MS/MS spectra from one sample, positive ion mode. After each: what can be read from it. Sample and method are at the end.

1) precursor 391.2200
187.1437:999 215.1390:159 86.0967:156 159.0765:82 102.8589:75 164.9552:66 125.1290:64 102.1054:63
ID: Ion C16H31N4O7+, likely [M+H]+ of C16H30N4O7; structure open. This scan alone may not settle the call. Estimated probability 0.80. Elutes at 27 s.

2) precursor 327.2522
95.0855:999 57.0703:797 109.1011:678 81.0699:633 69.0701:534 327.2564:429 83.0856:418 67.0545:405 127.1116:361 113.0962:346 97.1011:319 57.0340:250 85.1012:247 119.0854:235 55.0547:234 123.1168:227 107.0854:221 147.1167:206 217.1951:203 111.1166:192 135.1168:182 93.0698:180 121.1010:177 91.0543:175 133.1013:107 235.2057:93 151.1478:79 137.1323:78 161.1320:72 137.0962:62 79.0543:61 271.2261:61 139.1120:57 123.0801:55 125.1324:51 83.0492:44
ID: Tentatively the lipid MG 16:1;O (C19H36O5, [M+H-H2O]+). Estimated probability 0.55. Elutes at 353 s.

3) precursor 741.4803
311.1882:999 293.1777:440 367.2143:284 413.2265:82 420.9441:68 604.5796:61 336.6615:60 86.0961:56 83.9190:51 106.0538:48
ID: Small ions: 86.0961 C5H12N+. Candidate ion formulas, none certain: C39H70N2O9P+, score 0.12. Elutes at 429 s.

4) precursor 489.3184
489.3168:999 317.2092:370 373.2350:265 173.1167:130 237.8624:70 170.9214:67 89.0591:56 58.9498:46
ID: Small ions: 89.0591 C4H9O2+. Often a marker: 89.0591 (polyethylene glycol unit); isomers are possible. Candidate ion formulas, none certain: C27H46NaO6+, score 0.16. Elutes at 467 s.

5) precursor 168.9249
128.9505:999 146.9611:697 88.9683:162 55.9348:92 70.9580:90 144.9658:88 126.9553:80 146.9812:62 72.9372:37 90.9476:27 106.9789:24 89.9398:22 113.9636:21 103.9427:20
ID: Reads as inorganic or metal-containing ion. Estimated probability 0.80. Elutes at 749 s.

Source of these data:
Organism: Mus musculus
Acquired on: Q Exactive
Material: adrenal gland
Method: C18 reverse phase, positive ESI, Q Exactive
Sex: female
Extract: methanol-water (1:1)
Title: ABX 3D Mouse Plates 17-21
